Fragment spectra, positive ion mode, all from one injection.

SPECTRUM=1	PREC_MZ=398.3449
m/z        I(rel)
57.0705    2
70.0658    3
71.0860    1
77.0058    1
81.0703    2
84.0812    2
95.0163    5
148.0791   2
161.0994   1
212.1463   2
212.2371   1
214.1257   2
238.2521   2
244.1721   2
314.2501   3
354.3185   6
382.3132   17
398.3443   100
Low-mass fragments fit 84.0812 C5H10N+, 81.0703 C6H9+, 71.0860 C5H11+, 70.0658 C4H8N+, 57.0705 C4H9+. Often a marker: 70.0658 (proline immonium); isomers are possible. Energy setting: 30.

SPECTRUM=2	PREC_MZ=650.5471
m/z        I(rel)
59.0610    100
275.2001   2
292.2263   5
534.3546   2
Low-mass fragments fit 59.0610 C2H7N2+. Ranked ion formulas (unconfirmed): C38H72N3O5+ (score 0.21, explains 81%). Energy setting: 30.

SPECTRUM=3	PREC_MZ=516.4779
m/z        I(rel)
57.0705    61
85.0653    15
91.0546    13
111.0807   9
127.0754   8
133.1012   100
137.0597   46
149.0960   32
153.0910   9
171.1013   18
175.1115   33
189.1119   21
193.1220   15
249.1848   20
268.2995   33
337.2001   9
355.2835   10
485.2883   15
Ion formula probably C34H62NO2+. Estimated probability 0.53. Energy setting: 30.
Fragment ions: 57.0705: C4H9+; 85.0653: C5H9O+; 91.0546: C7H7+; 111.0807: C7H11O+; 127.0754: C7H11O2+; 133.1012: C10H13+; 137.0597: C8H9O2+; 149.0960: C10H13O+; 153.0910: C9H13O2+; 175.1115: C12H15O+; 193.1220: C12H17O2+

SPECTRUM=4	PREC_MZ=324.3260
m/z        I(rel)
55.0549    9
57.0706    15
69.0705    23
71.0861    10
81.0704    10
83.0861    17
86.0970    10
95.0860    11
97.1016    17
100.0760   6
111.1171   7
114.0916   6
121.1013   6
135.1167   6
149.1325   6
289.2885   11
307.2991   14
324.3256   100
Probably FA 21:1 amide, C21H41NO, as [M+H]+. Estimated probability 0.75. Energy setting: 30.
Fragment ions: 55.0549: C4H7+; 57.0706: C4H9+; 69.0705: C5H9+; 71.0861: C5H11+; 81.0704: C6H9+; 83.0861: C6H11+; 86.0970: C5H12N+; 95.0860: C7H11+; 97.1016: C7H13+; 100.0760: C5H10NO+; 111.1171: C8H15+; 114.0916: C6H12NO+; 121.1013: C9H13+; 135.1167: C10H15+; 149.1325: C11H17+; 324.3256: C21H42NO+ precursor

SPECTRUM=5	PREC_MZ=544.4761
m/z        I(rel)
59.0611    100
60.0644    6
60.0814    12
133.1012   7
Low-mass fragments fit 133.1012 C10H13+, 60.0814 C3H10N+, 59.0611 C2H7N2+. Energy setting: 30.

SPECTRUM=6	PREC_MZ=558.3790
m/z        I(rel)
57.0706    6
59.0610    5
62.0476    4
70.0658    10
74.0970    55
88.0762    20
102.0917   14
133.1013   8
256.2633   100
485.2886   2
Low-mass fragments fit 133.1013 C10H13+, 102.0917 C5H12NO+, 88.0762 C4H10NO+, 74.0970 C4H12N+, 70.0658 C4H8N+, 59.0610 C2H7N2+, 57.0706 C4H9+. Energy setting: 30.

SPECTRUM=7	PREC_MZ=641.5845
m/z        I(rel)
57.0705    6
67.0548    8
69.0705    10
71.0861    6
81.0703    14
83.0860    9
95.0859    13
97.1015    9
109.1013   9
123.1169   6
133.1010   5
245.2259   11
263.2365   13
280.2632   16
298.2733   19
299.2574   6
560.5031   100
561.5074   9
Low-mass fragments fit 123.1169 C9H15+, 109.1013 C8H13+, 97.1015 C7H13+, 95.0859 C7H11+, 83.0860 C6H11+, 81.0703 C6H9+, 71.0861 C5H11+, 69.0705 C5H9+, 67.0548 C5H7+, 57.0705 C4H9+. Energy setting: 30.

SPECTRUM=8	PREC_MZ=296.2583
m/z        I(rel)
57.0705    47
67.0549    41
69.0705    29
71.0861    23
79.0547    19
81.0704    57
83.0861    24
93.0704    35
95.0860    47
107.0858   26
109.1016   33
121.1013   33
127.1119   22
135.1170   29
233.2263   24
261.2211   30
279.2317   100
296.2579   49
The ion is C18H34NO2+. Estimated probability 1.00. Energy setting: 30.
Fragment ions: 57.0705: C4H9+; 67.0549: C5H7+; 69.0705: C5H9+; 71.0861: C5H11+; 79.0547: C6H7+; 81.0704: C6H9+; 83.0861: C6H11+; 93.0704: C7H9+; 95.0860: C7H11+; 107.0858: C8H11+; 109.1016: C8H13+; 121.1013: C9H13+; 127.1119: C8H15O+; 135.1170: C10H15+; 233.2263: C17H29+ (CH5NO2 lost); 296.2579: C18H34NO2+ precursor

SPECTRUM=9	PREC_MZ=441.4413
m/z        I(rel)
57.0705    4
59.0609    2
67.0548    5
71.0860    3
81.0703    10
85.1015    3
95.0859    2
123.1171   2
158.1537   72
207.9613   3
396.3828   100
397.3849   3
Low-mass fragments fit 81.0703 C6H9+, 67.0548 C5H7+. Energy setting: 30.

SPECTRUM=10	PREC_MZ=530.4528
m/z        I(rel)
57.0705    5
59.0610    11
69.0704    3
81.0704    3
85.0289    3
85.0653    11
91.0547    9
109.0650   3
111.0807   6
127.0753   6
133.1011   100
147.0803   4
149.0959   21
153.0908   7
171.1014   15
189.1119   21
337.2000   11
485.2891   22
Low-mass fragments fit 127.0753 C7H11O2+, 111.0807 C7H11O+, 91.0547 C7H7+, 85.0653 C5H9O+, 59.0610 C2H7N2+, 57.0705 C4H9+. Energy setting: 30.

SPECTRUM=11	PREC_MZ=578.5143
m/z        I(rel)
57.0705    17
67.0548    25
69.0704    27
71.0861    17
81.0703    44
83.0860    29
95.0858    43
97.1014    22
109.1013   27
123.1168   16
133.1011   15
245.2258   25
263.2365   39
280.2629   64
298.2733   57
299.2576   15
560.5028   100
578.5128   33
The ion is C36H68NO4+. Estimated probability 1.00. Energy setting: 30.
Fragment ions: 57.0705: C4H9+; 67.0548: C5H7+; 69.0704: C5H9+; 71.0861: C5H11+; 81.0703: C6H9+; 83.0860: C6H11+; 95.0858: C7H11+; 97.1014: C7H13+; 109.1013: C8H13+; 123.1168: C9H15+; 133.1011: C10H13+; 578.5128: C36H68NO4+ precursor

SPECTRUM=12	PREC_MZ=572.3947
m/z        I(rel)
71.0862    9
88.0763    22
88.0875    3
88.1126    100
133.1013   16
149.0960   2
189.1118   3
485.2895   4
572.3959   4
Low-mass fragments fit 133.1013 C10H13+, 88.1126 C5H14N+, 88.0763 C4H10NO+, 71.0862 C5H11+. Energy setting: 30.

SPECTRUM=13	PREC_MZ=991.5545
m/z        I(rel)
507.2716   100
[2M+Na]+ of C29H40O6, probably CCCc1ccc(C2OC(C(O)CO)C3OC(c4ccc(CCC)cc4)OC(CCC)C3O2)cc1. Likely class: Benzene and substituted derivatives. This ion alone may not settle the call. Estimated probability 0.81. Energy setting: 30.
Fragment ions: 507.2716: C38H35O+

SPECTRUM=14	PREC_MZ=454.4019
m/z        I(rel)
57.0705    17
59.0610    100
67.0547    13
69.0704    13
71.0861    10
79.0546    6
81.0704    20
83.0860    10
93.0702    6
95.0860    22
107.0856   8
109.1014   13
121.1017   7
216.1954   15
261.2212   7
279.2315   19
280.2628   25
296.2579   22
Low-mass fragments fit 121.1017 C9H13+, 109.1014 C8H13+, 107.0856 C8H11+, 95.0860 C7H11+, 93.0702 C7H9+, 83.0860 C6H11+, 81.0704 C6H9+, 79.0546 C6H7+, 71.0861 C5H11+, 69.0704 C5H9+, 67.0547 C5H7+, 59.0610 C2H7N2+, 57.0705 C4H9+. Energy setting: 30.

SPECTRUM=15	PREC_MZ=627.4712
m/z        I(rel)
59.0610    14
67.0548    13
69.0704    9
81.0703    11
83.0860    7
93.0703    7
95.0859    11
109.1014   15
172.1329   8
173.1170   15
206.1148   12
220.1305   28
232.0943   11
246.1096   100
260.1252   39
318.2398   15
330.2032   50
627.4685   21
Low-mass fragments fit 109.1014 C8H13+, 95.0859 C7H11+, 93.0703 C7H9+, 83.0860 C6H11+, 81.0703 C6H9+, 69.0704 C5H9+, 67.0548 C5H7+, 59.0610 C2H7N2+. Energy setting: 30.

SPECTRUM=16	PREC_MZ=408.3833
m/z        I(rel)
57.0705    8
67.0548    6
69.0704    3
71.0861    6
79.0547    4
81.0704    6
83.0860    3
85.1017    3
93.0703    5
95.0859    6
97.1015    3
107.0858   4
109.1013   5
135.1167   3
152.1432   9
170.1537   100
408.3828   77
Ion formula probably C26H50NO2+. Estimated probability 0.68. Energy setting: 30.
Fragment ions: 57.0705: C4H9+; 67.0548: C5H7+; 71.0861: C5H11+; 81.0704: C6H9+; 93.0703: C7H9+; 95.0859: C7H11+; 109.1013: C8H13+; 152.1432: C10H18N+; 170.1537: C10H20NO+; 408.3828: C26H50NO2+ precursor

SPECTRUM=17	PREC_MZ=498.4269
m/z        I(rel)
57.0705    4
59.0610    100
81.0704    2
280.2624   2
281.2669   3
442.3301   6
Low-mass fragments fit 59.0610 C2H7N2+. Ranked ion formulas (unconfirmed): C28H56N3O4+ (score 0.30, explains 53%). Energy setting: 30.

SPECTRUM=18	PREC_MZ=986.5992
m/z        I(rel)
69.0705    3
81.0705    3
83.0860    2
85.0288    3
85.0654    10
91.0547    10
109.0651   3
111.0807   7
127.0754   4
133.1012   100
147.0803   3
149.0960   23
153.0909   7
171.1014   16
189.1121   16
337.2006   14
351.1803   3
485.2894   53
[2M+NH4]+ of C29H40O6, probably CCCc1ccc(C2OC(C(O)CO)C3OC(c4ccc(CCC)cc4)OC(CCC)C3O2)cc1. Likely class: Benzene and substituted derivatives. This ion alone may not settle the call. Estimated probability 0.75. Energy setting: 30.
Fragment ions: 85.0654: C5H9O+; 91.0547: C7H7+ benzyl/tropylium; 111.0807: C7H11O+; 127.0754: C7H11O2+; 133.1012: C10H13+; 149.0960: C10H13O+; 153.0909: C9H13O2+; 171.1014: C9H15O3+; 189.1121: C9H17O4+

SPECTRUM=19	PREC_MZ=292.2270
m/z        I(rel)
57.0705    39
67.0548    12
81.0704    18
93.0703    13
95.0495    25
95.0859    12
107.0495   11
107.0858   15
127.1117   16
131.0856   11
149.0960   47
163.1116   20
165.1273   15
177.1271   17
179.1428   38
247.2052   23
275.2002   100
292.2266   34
Ion formula probably C18H30NO2+. Estimated probability 0.81. Energy setting: 30.
Fragment ions: 57.0705: C4H9+; 67.0548: C5H7+; 81.0704: C6H9+; 93.0703: C7H9+; 95.0495: C6H7O+; 95.0859: C7H11+; 107.0495: C7H7O+; 107.0858: C8H11+; 127.1117: C8H15O+; 131.0856: C10H11+; 149.0960: C10H13O+; 163.1116: C11H15O+; 165.1273: C11H17O+; 177.1271: C12H17O+; 179.1428: C12H19O+; 292.2266: C18H30NO2+ precursor

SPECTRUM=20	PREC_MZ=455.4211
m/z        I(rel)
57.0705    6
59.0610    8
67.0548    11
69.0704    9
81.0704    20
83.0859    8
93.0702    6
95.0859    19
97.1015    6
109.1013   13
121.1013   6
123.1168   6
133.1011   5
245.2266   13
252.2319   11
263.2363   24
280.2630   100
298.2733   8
Low-mass fragments fit 123.1168 C9H15+, 121.1013 C9H13+, 109.1013 C8H13+, 97.1015 C7H13+, 95.0859 C7H11+, 93.0702 C7H9+, 83.0859 C6H11+, 81.0704 C6H9+, 69.0704 C5H9+, 67.0548 C5H7+, 59.0610 C2H7N2+, 57.0705 C4H9+. Energy setting: 30.

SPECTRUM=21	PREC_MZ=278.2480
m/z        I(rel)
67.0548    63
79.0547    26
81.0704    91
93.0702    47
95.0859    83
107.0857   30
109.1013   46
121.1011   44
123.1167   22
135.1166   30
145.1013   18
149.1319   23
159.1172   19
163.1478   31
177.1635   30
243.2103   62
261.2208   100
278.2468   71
Low-mass fragments fit 121.1011 C9H13+, 109.1013 C8H13+, 107.0857 C8H11+, 95.0859 C7H11+, 93.0702 C7H9+, 81.0704 C6H9+, 79.0547 C6H7+, 67.0548 C5H7+. Energy setting: 30.

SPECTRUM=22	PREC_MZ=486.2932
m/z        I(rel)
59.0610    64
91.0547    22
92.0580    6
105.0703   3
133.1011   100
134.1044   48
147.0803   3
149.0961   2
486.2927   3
[M+H]+ of C29H40O6; best candidate, uncertain: CCCc1ccc(C2OC(C(O)CO)C3OC(c4ccc(CCC)cc4)OC(CCC)C3O2)cc1. Likely class: Benzene and substituted derivatives. What was isolated is the M+1 isotope of that ion. Estimated probability 0.69. Energy setting: 30.

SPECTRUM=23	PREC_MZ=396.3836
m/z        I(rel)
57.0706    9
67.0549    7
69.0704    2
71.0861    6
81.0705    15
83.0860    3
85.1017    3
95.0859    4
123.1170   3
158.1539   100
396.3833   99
Tentatively N-octyl-5-oxoheptadecanamide, CCCCCCCCCCCCC(=O)CCCC(=O)NCCCCCCCC or a related isomer (C25H49NO2, [M+H]+). Estimated probability 0.51. Energy setting: 30.
Fragment ions: 57.0706: C4H9+; 67.0549: C5H7+; 71.0861: C5H11+; 81.0705: C6H9+; 158.1539: C9H20NO+; 396.3833: C25H50NO2+ precursor

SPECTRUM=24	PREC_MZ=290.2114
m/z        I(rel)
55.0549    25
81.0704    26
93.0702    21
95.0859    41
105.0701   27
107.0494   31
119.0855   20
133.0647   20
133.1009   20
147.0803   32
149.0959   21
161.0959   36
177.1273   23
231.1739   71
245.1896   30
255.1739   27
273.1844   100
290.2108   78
Neutral losses: H2O + NH3 to 255.1739, CH3NO to 245.1896. Low-mass fragments fit 119.0855 C9H11+, 107.0494 C7H7O+, 105.0701 C8H9+, 95.0859 C7H11+, 93.0702 C7H9+, 81.0704 C6H9+, 55.0549 C4H7+. Energy setting: 30.

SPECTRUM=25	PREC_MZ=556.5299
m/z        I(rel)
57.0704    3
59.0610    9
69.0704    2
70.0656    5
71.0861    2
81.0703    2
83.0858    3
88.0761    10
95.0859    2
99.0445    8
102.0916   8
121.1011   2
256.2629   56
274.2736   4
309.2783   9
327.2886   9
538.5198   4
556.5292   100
Ion formula probably C34H70NO4+. Energy setting: 30.
